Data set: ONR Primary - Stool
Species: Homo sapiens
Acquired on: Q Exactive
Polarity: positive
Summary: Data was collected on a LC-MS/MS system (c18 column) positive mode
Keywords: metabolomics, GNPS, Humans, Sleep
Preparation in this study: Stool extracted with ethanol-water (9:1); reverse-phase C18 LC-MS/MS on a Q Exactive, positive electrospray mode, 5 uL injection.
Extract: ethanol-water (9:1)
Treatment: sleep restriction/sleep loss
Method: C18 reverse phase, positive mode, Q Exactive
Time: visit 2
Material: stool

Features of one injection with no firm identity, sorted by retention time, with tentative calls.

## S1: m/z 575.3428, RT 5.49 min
55.0547 14 C4H7+
67.0546 12 C5H7+
79.0545 8 C6H7+
81.0700 9 C6H9+
83.0857 21 C6H11+
93.0699 7 C7H9+
95.0855 5 C7H11+
97.1012 73 C7H13+
107.0856 24 C8H11+
111.0803 5 C7H11O+
125.0961 100 C8H13O+
135.0803 9 C9H11O+
143.1067 9 C8H15O2+
153.0908 14 C9H13O2+
171.1016 16 C9H15O3+
189.1119 72 C9H17O4+
227.1278 66 C12H19O4+
245.1383 20 C12H21O5+
369.2269 24 C20H33O6+
387.2383 29 C20H35O7+ (C9H16O4 lost)
397.2240 13
415.2335 14 C21H35O8+ (C8H16O3 lost)
539.3218 9 C29H47O9+ (2 H2O lost)
Result: Ion formula probably C29H51O11+.

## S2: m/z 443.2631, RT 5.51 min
55.0547 21 C4H7+
67.0545 14 C5H7+
69.0337 8 C4H5O+
69.0701 5 C5H9+
79.0544 11 C6H7+
81.0700 9 C6H9+
83.0856 25 C6H11+
93.0698 10 C7H9+
97.1012 87 C7H13+
107.0855 32 C8H11+
109.1011 6 C8H13+
111.0803 5 C7H11O+
125.0960 100 C8H13O+
135.0803 19 C9H11O+
153.0909 19 C9H13O2+
171.1018 12 C9H15O3+
171.1382 5 C10H19O2+
189.1119 33 C9H17O4+
217.1433 22 C11H21O4+
227.1277 19 C12H19O4+
443.2638 29 precursor
Result: Ion formula probably C23H39O8+. (p = 0.78)

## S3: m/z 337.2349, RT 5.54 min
55.0548 4 C4H7+
67.0545 4 C5H7+
69.0700 3 C5H9+
71.0859 4 C5H11+
81.0702 4 C6H9+
83.0857 3 C6H11+
93.0699 5 C7H9+
95.0857 12 C7H11+
97.0651 3 C6H9O+
107.0853 6 C8H11+
109.0647 6 C7H9O+
119.0856 4 C9H11+
121.0647 3 C8H9O+
121.1009 6 C9H13+
123.0806 6 C8H11O+
125.0962 4 C8H13O+
127.1112 3 C8H15O+
133.1014 5 C10H13+
135.0801 4 C9H11O+
137.0591 3 C8H9O2+
147.1172 3 C11H15+ (C7H19NaO4 lost)
149.0962 4 C10H13O+ (C8H21NaO3 lost)
151.0770 3
161.0965 4 C11H13O+ (C7H21NaO3 lost)
167.1066 5 C10H15O2+ (C8H19NaO2 lost)
175.1111 4 C12H15O+ (C6H19NaO3 lost)
207.1384 4
209.1155 4 C10H18NaO3+ (C8H16O lost)
261.2789 3
291.1946 5
319.1914 7
319.2253 4 C18H32NaO3+ (H2O lost)
337.2352 100 precursor
Result: Ion formula probably C18H34NaO4+. This spectrum alone may not be enough to confirm it. (p = 0.50)

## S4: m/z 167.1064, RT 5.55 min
69.0702 5 C5H9+ (C5H6O2 lost)
79.0546 15 C6H7+ (C4H8O2 lost)
81.0700 13 C6H9+ (C4H6O2 lost)
83.0493 4 C5H7O+ (C5H8O lost)
84.9598 100
85.0648 9 C5H9O+ (C5H6O lost)
93.0700 22 C7H9+ (C3H6O2 lost)
95.0492 98 C6H7O+ (C4H8O lost)
95.0857 9 C7H11+ (C3H4O2 lost)
97.0648 9 C6H9O+ (C4H6O lost)
102.9702 20
107.0855 42 C8H11+ (C2H4O2 lost)
109.0649 24 C7H9O+ (C3H6O lost)
111.0803 4 C7H11O+ (C3H4O lost)
120.9806 4
121.0285 16
121.0649 10 C8H9O+ (C2H6O lost)
121.1012 21 C9H13+ (CH2O2 lost)
123.0802 11 C8H11O+ (C2H4O lost)
124.0866 9
125.0597 4 C7H9O2+ (C3H6 lost)
125.0821 8
125.0962 12 C8H13O+ (C2H2O lost)
131.0856 11 C10H11+ (2 H2O lost)
139.0751 5 C8H11O2+ (C2H4 lost)
139.1117 5 C9H15O+ (CO lost)
149.0599 21
149.0962 25 C10H13O+ (H2O lost)
167.1069 56 precursor
Result: Composition C10H15O2+; not identified further. (p = 1.00)

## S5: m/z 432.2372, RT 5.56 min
69.0337 8 C4H5O+
71.0495 6 C4H7O+
81.0699 7 C6H9+
83.0492 5 C5H7O+
93.0700 6 C7H9+
95.0854 10 C7H11+
97.1011 4 C7H13+
99.0441 5 C5H7O2+
105.0703 6 C8H9+
107.0856 10 C8H11+
109.0648 4 C7H9O+
109.1012 8 C8H13+
111.0803 5 C7H11O+
119.0856 100 C9H11+
120.0889 5
123.0804 5 C8H11O+
125.0964 24 C8H13O+
133.1009 5 C10H13+
135.0806 49 C9H11O+
137.0966 4 C9H13O+
145.1012 7 C11H13+
149.0961 6 C10H13O+
171.1171 5 C13H15+
181.0990 4
203.9067 5
214.9362 5
373.0641 5
Result: [M+NH4]+ of C24H30O6; a weak lead is Eplerenone, COC(=O)C1C=C2CC(=O)CCC2(C)C23OC2CC2(C)C(CCC24CCC(=O)O4)C13 or something close to it. (p = 0.55).
Candidates for C24H30O6 [M+NH4]+, with the chance of each: Eplerenone, COC(=O)C1C=C2CC(=O)CCC2(C)C23OC2CC2(C)C(CCC24CCC(=O)O4)C13, p=0.49 | none of these, p=0.51

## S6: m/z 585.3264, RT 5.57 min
55.0547 26 C4H7+
67.0545 15 C5H7+
69.0338 6 C4H5O+
69.0701 5 C5H9+
79.0544 11 C6H7+
81.0700 10 C6H9+
83.0856 25 C6H11+
93.0699 6 C7H9+
97.1011 88 C7H13+
107.0854 26 C8H11+
109.1012 5 C8H13+
125.0960 100 C8H13O+
135.0803 11 C9H11O+
143.1066 5 C8H15O2+
153.0909 26 C9H13O2+
171.1015 16 C9H15O3+
189.1120 70 C9H17O4+
227.1277 37 C12H19O4+
245.1381 13 C12H21O5+
379.2125 5 C21H31O6+
397.2219 21 C21H33O7+ (C9H16O4 lost)
Result: Ion formula probably C30H49O11+. (p = 0.88)

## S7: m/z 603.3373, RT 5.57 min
55.0547 13 C4H7+
67.0545 11 C5H7+
69.0337 5 C4H5O+
79.0544 7 C6H7+
81.0701 5 C6H9+
83.0856 16 C6H11+
93.0698 5 C7H9+
97.1012 63 C7H13+
107.0855 18 C8H11+
125.0960 79 C8H13O+
135.0803 9 C9H11O+
143.1065 5 C8H15O2+
153.0910 26 C9H13O2+
171.1015 15 C9H15O3+
189.1120 56 C9H17O4+
227.1278 100 C12H19O4+
228.1314 7
245.1379 9 C12H21O5+
379.2116 9 C21H31O6+
397.2222 30 C21H33O7+
415.2323 36 C21H35O8+ (C9H16O4 lost)
416.2362 4
Result: Ion formula probably C30H51O12+.

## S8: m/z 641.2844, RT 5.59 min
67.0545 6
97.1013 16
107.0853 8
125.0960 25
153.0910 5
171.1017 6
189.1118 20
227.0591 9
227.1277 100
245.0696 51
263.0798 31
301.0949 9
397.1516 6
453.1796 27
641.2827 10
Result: By mass alone: 171.1017 C9H15O3+, 153.0910 C9H13O2+, 125.0960 C8H13O+, 107.0853 C8H11+, 97.1013 C7H13+, 67.0545 C5H7+. Tentative formulas, best first: C29H45N4O10S+ (score 0.10, explains 98%).

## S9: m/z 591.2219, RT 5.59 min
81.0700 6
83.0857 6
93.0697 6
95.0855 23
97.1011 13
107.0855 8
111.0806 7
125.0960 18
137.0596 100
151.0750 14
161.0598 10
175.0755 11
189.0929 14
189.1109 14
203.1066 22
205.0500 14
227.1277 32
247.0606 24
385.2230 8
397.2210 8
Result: Tentative formulas, best first: C33H35O10+ (score 0.80, explains 90%). The first would be C33H34O10 as [M+H]+. Under C33H35O10+: main product ions: 247.0606 C13H11O5+, 227.1277 C12H19O4+, 205.0500 C11H9O4+, 203.1066 C13H15O2+, 175.0755 C11H11O2+, 161.0598 C10H9O2+, 151.0750 C9H11O2+, 137.0596 C8H9O2+, 125.0960 C8H13O+, 111.0806 C7H11O+, 107.0855 C8H11+, 97.1011 C7H13+, 95.0855 C7H11+, 93.0697 C7H9+, 83.0857 C6H11+, 81.0700 C6H9+.

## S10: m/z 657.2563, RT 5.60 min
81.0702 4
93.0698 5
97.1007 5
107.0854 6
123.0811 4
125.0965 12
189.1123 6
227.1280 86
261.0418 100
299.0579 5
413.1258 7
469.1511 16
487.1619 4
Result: By mass alone: 125.0965 C8H13O+, 107.0854 C8H11+, 97.1007 C7H13+. Tentative formulas, best first: C38H38N2NaO7+ (score 0.09, explains 90%).

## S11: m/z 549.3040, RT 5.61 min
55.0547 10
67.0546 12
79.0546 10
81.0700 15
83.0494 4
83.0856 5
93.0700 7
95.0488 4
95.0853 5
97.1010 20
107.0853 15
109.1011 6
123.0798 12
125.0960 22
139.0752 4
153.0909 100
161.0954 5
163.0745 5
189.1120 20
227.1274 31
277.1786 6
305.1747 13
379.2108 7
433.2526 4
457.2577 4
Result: Tentative formulas, best first: C30H45O9+ (score 0.73, explains 91%). Under C30H45O9+: peaks explained: 457.2577 C27H37O6+, 379.2108 C21H31O6+, 305.1747 C18H25O4+, 227.1274 C12H19O4+, 189.1120 C9H17O4+, 163.0745 C10H11O2+, 161.0954 C11H13O+, 153.0909 C9H13O2+, 139.0752 C8H11O2+, 125.0960 C8H13O+, 123.0798 C8H11O+, 109.1011 C8H13+, 107.0853 C8H11+, 97.1010 C7H13+, 95.0853 C7H11+, 95.0488 C6H7O+, 93.0700 C7H9+, 83.0856 C6H11+, 83.0494 C5H7O+, 81.0700 C6H9+, 79.0546 C6H7+, 67.0546 C5H7+, 55.0547 C4H7+.

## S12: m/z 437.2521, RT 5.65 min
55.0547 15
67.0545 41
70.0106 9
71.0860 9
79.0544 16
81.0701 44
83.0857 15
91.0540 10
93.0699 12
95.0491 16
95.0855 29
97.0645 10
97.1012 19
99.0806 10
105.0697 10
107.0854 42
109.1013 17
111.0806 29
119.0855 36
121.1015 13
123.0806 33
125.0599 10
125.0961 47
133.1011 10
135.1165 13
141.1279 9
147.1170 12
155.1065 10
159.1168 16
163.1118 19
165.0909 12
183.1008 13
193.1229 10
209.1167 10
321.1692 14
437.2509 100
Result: Tentative formulas, best first: C24H37O7+ (score 0.78, explains 96%). Under C24H37O7+: fragment formulas: 321.1692 C18H25O5+, 209.1167 C12H17O3+, 193.1229 C12H17O2+, 183.1008 C10H15O3+, 165.0909 C10H13O2+, 163.1118 C11H15O+, 159.1168 C12H15+, 155.1065 C9H15O2+, 147.1170 C11H15+, 141.1279 C9H17O+, 135.1165 C10H15+, 133.1011 C10H13+, 125.0961 C8H13O+, 125.0599 C7H9O2+, 123.0806 C8H11O+, 121.1015 C9H13+, 119.0855 C9H11+, 111.0806 C7H11O+, 109.1013 C8H13+, 107.0854 C8H11+, 105.0697 C8H9+, 99.0806 C6H11O+, 97.1012 C7H13+, 97.0645 C6H9O+, 95.0855 C7H11+, 95.0491 C6H7O+, 93.0699 C7H9+, 91.0540 C7H7+, 83.0857 C6H11+, 81.0701 C6H9+, 79.0544 C6H7+, 71.0860 C5H11+, 67.0545 C5H7+, 55.0547 C4H7+. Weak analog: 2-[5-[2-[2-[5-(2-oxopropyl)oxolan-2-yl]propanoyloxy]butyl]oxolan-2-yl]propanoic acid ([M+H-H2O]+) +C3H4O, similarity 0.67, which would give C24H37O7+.

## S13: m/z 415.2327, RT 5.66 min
55.0547 6 C4H7+
57.0704 6 C4H9+
81.0701 4 C6H9+
83.0856 6 C6H11+
97.1012 19 C7H13+
107.0853 6 C8H11+
109.1012 4 C8H13+
119.0855 100 C9H11+
120.0889 17
125.0960 24 C8H13O+
133.1012 4 C10H13+
189.1119 14 C9H17O4+
227.1276 7 C12H19O4+ (C9H16O4 lost)
415.2348 5 precursor
Result: Ion formula probably C21H35O8+. This scan alone may not settle the call. (p = 0.87)

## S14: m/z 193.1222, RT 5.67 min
58.0656 17
67.0546 11 C5H7+ (C7H10O2 lost)
69.0337 5 C4H5O+ (C8H12O lost)
79.0545 4 C6H7+ (C6H10O2 lost)
81.0336 5 C5H5O+ (C7H12O lost)
81.0700 14 C6H9+ (C6H8O2 lost)
91.0543 14 C7H7+ (C5H10O2 lost)
93.0699 13 C7H9+ (C5H8O2 lost)
95.0493 13 C6H7O+ (C6H10O lost)
95.0854 15 C7H11+ (C5H6O2 lost)
97.0647 4 C6H9O+ (C6H8O lost)
105.0700 24 C8H9+ (C4H8O2 lost)
107.0491 5 C7H7O+ (C5H10O lost)
107.0855 28 C8H11+ (C4H6O2 lost)
109.0648 10 C7H9O+ (C5H8O lost)
109.1007 5 C8H13+ (C4H4O2 lost)
119.0854 19 C9H11+ (C3H6O2 lost)
121.1011 5 C9H13+ (C3H4O2 lost)
123.0440 6 C7H7O2+ (C5H10 lost)
123.0803 5 C8H11O+ (C4H6O lost)
131.0855 5 C10H11+ (C2H6O2 lost)
133.1010 46 C10H13+ (C2H4O2 lost)
135.0439 42 C8H7O2+ (C4H10 lost)
135.0804 12 C9H11O+ (C3H6O lost)
135.1168 6 C10H15+ (C2H2O2 lost)
137.0597 4 C8H9O2+ (C4H8 lost)
137.0962 6 C9H13O+ (C3H4O lost)
147.0805 6 C10H11O+ (C2H6O lost)
147.1167 27 C11H15+ (CH2O2 lost)
149.0962 10 C10H13O+ (C2H4O lost)
151.0748 6 C9H11O2+ (C3H6 lost)
151.1118 13 C10H15O+ (C2H2O lost)
157.1013 5 C12H13+ (2 H2O lost)
175.1125 18 C12H15O+ (H2O lost)
175.1481 15
193.1222 100 precursor
Result: [M+H-H2O]+ of C12H18O3; a weak lead is Jasmonic acid, CCC=CCC1C(=O)CCC1CC(=O)O or something close to it. (p = 0.64).
Candidates for C12H18O3 [M+H-H2O]+, with the chance of each: Jasmonic acid, CCC=CCC1C(=O)CCC1CC(=O)O, p=0.19 | none of these, p=0.81

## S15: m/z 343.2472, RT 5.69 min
55.0547 36 C4H7+
57.0704 100 C4H9+
67.0546 20 C5H7+
69.0337 4 C4H5O+
69.0702 10 C5H9+
79.0544 20 C6H7+
81.0702 16 C6H9+
83.0856 20 C6H11+
95.0857 7 C7H11+
97.1012 43 C7H13+
107.0856 21 C8H11+
109.1012 23 C8H13+
125.0961 45 C8H13O+
127.1116 48 C8H15O+
143.1069 9 C8H15O2+
199.1326 4 C11H19O3+ (C8H16O2 lost)
Result: Ion formula probably C19H35O5+.

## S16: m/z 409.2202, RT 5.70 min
57.0704 8 C4H9+
67.0545 17 C5H7+
81.0701 25 C6H9+
83.0492 9 C5H7O+
83.0856 20 C6H11+
84.0809 8
91.0540 7 C7H7+
93.0699 18 C7H9+
95.0488 7 C6H7O+
95.0855 29 C7H11+
97.1012 21 C7H13+
99.0440 6 C5H7O2+
99.0803 10 C6H11O+
107.0856 20 C8H11+
109.0648 6 C7H9O+
109.1011 23 C8H13+
111.0804 8 C7H11O+
119.0853 17 C9H11+
121.1012 17 C9H13+
123.0806 7 C8H11O+
125.0958 21 C8H13O+
127.1119 8 C8H15O+
135.1169 6 C10H15+
137.0961 19 C9H13O+
145.1010 6 C11H13+
147.1171 6 C11H15+
153.0907 6 C9H13O2+
161.0957 6 C11H13O+
163.1115 7 C11H15O+
195.1006 7 C11H15O3+
201.1481 6 C11H21O3+
209.0782 31 C9H14NaO4+
227.1287 10
238.2529 100
256.2635 34
392.2574 19
Result: Ion formula probably C20H34NaO7+. This scan alone may not settle the call. (p = 0.64)
